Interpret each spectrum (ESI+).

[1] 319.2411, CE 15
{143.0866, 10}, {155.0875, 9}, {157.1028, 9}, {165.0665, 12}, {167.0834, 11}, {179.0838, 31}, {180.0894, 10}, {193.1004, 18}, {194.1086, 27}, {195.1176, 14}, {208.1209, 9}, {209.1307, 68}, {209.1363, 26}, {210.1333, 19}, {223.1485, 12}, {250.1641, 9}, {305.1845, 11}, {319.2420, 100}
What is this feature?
No annotation. tR 370 s.

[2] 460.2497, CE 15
{126.0218, 100} [C2H8NO3S+], {143.0860, 56} [C11H11+], {145.1005, 59} [C11H13+], {157.1010, 92} [C12H13+], {159.1166, 56} [C12H15+], {169.0998, 39}, {183.1172, 50} [C14H15+], {185.1333, 53} [C14H17+], {197.1309, 45}, {208.0634, 43} [C7H14NO4S+], {209.1319, 100} [C16H17+], {213.1644, 42} [C16H21+], {225.1617, 37}, {227.1401, 44}, {235.1493, 64} [C18H19+], {317.2259, 74} [C24H29+], {335.2382, 48} [C24H31O+], {460.2494, 54} [C26H38NO4S+ precursor]
Identity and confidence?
Ion formula probably C26H38NO4S+. Another ion of the same compound would help confirm this. tR 383 s.

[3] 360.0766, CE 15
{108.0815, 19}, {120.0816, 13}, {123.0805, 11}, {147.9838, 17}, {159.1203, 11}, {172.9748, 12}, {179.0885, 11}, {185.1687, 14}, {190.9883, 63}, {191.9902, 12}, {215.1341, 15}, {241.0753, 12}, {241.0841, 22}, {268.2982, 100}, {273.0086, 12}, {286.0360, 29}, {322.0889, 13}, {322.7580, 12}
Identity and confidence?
Small ions: 120.0816 C8H10N+, 108.0815 C7H10N+. tR 424 s.

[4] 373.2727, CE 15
{105.0692, 100} [C8H9+], {107.0865, 45} [C8H11+], {119.0860, 80} [C9H11+], {131.0860, 42} [C10H11+], {133.1014, 63} [C10H13+], {143.0854, 83} [C11H11+], {145.1018, 81} [C11H13+], {183.1174, 53} [C14H15+], {199.1486, 67} [C15H19+], {211.1476, 40} [C16H19+], {213.1650, 58} [C16H21+], {225.1643, 37} [C17H21+], {227.1798, 35} [C17H23+], {239.1786, 37} [C18H23+], {261.1854, 47} [C17H25O2+], {355.2569, 77}, {355.2667, 90}, {356.2630, 48}
Best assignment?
[M+H-2H2O]+ of C24H40O5; best candidate, uncertain: cholic acid, CC(CCC(=O)O)C1CCC2C3C(O)CC4CC(O)CCC4(C)C3CC(O)C12C. Class: Steroids and steroid derivatives. tR 448 s.
Candidates for C24H40O5 [M+H-2H2O]+, with the chance of each: cholic acid, CC(CCC(=O)O)C1CCC2C3C(O)CC4CC(O)CCC4(C)C3CC(O)C12C, p=66%; 3alpha,12alpha,15alpha-Trihydroxy-5beta-cholan-24-oic Acid, CC(CCC(=O)O)C1CC(O)C2C3CCC4CC(O)CCC4(C)C3CC(O)C12C, p=5%; 3a,7a,14a-(OH)3-5b-cholanic acid, CC(CCC(=O)O)C1CCC2(O)C3C(O)CC4CC(O)CCC4(C)C3CCC12C, p=4%; CC(CCC(=O)O)C1CC2C3C(O)CC4CC(O)CCC4(C)C3CC(O)C2(C)C1, p=3%; none of these, p=22%

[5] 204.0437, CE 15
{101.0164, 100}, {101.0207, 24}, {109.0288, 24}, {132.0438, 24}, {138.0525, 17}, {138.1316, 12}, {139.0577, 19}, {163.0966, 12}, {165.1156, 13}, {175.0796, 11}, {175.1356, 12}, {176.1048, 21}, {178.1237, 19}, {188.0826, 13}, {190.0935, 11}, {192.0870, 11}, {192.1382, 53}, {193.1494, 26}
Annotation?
Small ions: 109.0288 C6H5O2+. tR 449 s.

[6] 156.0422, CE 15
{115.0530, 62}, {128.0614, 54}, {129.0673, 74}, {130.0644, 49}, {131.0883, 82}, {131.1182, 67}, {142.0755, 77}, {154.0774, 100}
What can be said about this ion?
Ion formula probably C5H11KNO2+. Another ion of the same compound would help confirm this. Much of the strong signal is not assigned to this ion. tR 452 s.

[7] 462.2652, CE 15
{105.0691, 30} [C8H9+], {119.0874, 30}, {126.0223, 100} [C2H8NO3S+], {131.0857, 29} [C10H11+], {143.0837, 27}, {145.0997, 42}, {147.1154, 27}, {157.1014, 43} [C12H13+], {159.1186, 23}, {171.1210, 22} [C10H19S+], {185.1326, 47} [C14H17+], {199.1437, 23}, {209.1331, 45} [C16H17+], {227.1392, 36}, {319.2370, 32}, {319.2465, 32} [C21H35S+], {337.2536, 46} [C24H33O+], {462.2668, 75} [C26H40NO4S+ precursor]
Which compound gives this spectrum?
Ion formula probably C26H40NO4S+. tR 460 s.

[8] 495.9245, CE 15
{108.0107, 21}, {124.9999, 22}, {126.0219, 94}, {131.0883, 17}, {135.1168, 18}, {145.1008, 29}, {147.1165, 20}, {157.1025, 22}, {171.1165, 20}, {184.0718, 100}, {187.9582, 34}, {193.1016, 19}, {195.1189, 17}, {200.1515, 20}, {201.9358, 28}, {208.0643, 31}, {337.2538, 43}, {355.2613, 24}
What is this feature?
Small ions: 171.1165 C13H15+, 147.1165 C11H15+, 145.1008 C11H13+, 135.1168 C10H15+. The spectrum may be mixed. tR 464 s.

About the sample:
MS platform: Waters SYNAPT G2-S
